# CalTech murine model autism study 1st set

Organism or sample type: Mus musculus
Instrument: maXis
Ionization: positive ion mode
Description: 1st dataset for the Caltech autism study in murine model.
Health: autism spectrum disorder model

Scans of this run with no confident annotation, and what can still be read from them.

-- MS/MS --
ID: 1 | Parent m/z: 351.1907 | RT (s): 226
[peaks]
• 164.0693 999 "C9H10NO2+ (loss of C9H17NO3)"
• 182.0813 996 "C9H12NO3+ (loss of C9H15NO2)"
• 136.0736 374
• 295.2245 100
• 124.0752 91 "C7H10NO+"
• 351.1907 68 "precursor"
• 226.0502 67
• 305.1515 61
• 183.0740 59
• 231.1052 59
ID: Ion C18H27N2O5+, likely [M+H]+ of C18H26N2O5; structure open. This scan alone may not settle the call. Confidence 0.75.
Structure candidates for C18H26N2O5 [M+H]+, most likely first: CN(C)c1ccc(C(=O)OCC(=O)NC2CCCCC(O)C2)cc1O (in silico): 11%; not listed: 89%

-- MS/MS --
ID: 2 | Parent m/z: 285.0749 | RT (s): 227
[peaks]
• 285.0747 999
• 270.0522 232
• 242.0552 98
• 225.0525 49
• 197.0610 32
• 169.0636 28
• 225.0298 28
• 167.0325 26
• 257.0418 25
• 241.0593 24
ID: The ion is C16H13O5+.

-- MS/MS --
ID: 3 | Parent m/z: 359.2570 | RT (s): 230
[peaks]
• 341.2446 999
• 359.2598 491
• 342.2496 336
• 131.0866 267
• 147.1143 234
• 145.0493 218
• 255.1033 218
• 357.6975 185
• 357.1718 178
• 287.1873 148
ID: The ion is C23H35O3+. This scan alone may not settle the call. Much of the strong signal is not assigned to this ion.

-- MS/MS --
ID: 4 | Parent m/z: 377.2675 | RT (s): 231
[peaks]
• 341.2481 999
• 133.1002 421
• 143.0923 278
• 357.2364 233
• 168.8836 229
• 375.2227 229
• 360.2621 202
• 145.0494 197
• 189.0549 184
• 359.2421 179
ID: Ion C23H37O4+, likely [M+H]+ of C23H36O4; structure open. Much of the strong signal is not assigned to this ion.

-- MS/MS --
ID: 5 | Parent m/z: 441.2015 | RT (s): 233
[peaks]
• 177.0546 999 "C10H9O3+"
• 441.1968 385 "precursor"
• 145.0267 240
• 265.1532 195 "C14H21N2O3+ (loss of C10H8O3)"
• 117.0312 62
• 423.3367 56
• 291.1409 53
• 151.0802 51
• 439.3214 51
• 178.0564 45
ID: Likely Diferuloyl putrescine, COc1cc(C=CC(=O)NCCCCNC(=O)C=Cc2ccc(O)c(OC)c2)ccc1O or a close isomer (C24H28N2O6, [M+H]+). Class: Cinnamic acids and derivatives. Confidence 0.75.
Structure candidates for C24H28N2O6 [M+H]+, most likely first: Diferuloyl putrescine, COc1cc(C=CC(=O)NCCCCNC(=O)C=Cc2ccc(O)c(OC)c2)ccc1O: 43%; not listed: 57%

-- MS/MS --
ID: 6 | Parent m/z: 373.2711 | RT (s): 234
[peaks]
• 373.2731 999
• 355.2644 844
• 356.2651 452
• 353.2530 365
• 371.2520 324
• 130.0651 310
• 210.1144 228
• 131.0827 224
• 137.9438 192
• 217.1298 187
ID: By mass alone: 130.0651 C9H8N+. Formula: undetermined. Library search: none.

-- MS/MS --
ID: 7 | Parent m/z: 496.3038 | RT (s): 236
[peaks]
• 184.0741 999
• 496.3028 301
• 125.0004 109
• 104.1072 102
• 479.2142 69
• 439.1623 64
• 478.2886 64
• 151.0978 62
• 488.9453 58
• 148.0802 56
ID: Best ion formula, uncertain: C23H47NO8P+. This scan alone may not settle the call.

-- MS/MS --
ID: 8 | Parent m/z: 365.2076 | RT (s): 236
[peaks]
• 238.1063 999 "C12H16NO4+ (loss of C7H13NO)"
• 319.1634 614 "C17H23N2O4+ (loss of C2H6O)"
• 166.0859 455 "C9H12NO2+ (loss of C10H17NO3)"
• 148.0731 373
• 273.1538 350
• 347.1457 306
• 231.1471 246
• 167.0890 206
• 301.1463 201
• 202.1103 199 "C12H14N2O+•"
ID: Best ion formula, uncertain: C19H29N2O5+. Confidence 0.55.

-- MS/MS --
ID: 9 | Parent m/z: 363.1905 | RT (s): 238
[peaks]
• 238.1065 999 "C12H16NO4+ (loss of C7H11NO)"
• 164.0707 210 "C9H10NO2+ (loss of C10H17NO3)"
• 150.0561 202
• 319.1630 98 "C17H23N2O4+ (loss of C2H4O)"
• 239.1087 86
• 301.1565 71
• 192.0664 67
• 361.2562 65
• 267.1889 54
• 251.1638 49 "C15H23O3+ (loss of C4H4N2O2)"
ID: Best ion formula, uncertain: C19H27N2O5+. Confidence 0.57.

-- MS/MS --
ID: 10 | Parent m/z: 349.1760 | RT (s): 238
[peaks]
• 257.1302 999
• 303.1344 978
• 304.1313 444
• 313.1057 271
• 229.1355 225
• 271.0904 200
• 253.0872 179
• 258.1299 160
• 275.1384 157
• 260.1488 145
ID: Best ion formula, uncertain: C18H25N2O5+. This scan alone may not settle the call.

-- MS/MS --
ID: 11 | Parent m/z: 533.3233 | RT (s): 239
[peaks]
• 480.2783 999 "C26H42NO5S+ (loss of 2 H2O + NH3)"
• 126.0198 492
• 462.2648 372 "C26H40NO4S+ (loss of H9NO3)"
• 481.2802 367
• 498.2888 315 "C26H44NO6S+ (loss of H2O + NH3)"
• 516.3013 174
• 159.1150 172
• 499.2811 167 "C25H43N2O6S+ (loss of CH6O)"
• 337.2513 98
• 355.2639 98
ID: [M+NH4]+ of C26H45NO7S; a weak lead is taurohyocholic acid, CC(CCC(=O)NCCS(=O)(=O)O)C1CCC2C3C(O)C(O)C4CC(O)CCC4(C)C3CCC12C or something close to it. Class: Steroids and steroid derivatives. Confidence 0.54.
Structure candidates for C26H45NO7S [M+NH4]+, most likely first: taurohyocholic acid, CC(CCC(=O)NCCS(=O)(=O)O)C1CCC2C3C(O)C(O)C4CC(O)CCC4(C)C3CCC12C: 14%; not listed: 86%

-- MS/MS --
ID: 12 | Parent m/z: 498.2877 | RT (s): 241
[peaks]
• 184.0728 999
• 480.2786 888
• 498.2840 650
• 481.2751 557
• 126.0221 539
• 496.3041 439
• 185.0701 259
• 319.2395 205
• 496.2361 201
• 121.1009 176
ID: Losses from the precursor: H2O to 480.2786. By mass alone: 121.1009 C9H13+. Formula: undetermined. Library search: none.

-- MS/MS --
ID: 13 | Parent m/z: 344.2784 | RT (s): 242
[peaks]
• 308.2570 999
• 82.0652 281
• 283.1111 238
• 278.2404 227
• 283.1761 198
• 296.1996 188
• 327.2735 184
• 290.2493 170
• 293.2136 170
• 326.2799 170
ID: Best ion formula, uncertain: C19H38NO4+. Much of the strong signal is not assigned to this ion.

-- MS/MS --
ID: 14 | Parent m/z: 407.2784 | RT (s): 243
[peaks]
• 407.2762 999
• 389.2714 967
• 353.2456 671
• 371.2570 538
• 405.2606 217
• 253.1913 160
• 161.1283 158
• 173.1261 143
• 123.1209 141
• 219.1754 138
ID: Ion C24H39O5+, likely [M+H]+ of C24H38O5; structure open.

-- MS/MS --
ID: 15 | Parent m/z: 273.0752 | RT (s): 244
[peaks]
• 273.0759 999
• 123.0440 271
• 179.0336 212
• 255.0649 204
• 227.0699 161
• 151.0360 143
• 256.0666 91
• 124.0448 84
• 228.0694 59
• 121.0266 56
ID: The ion is C15H13O5+.
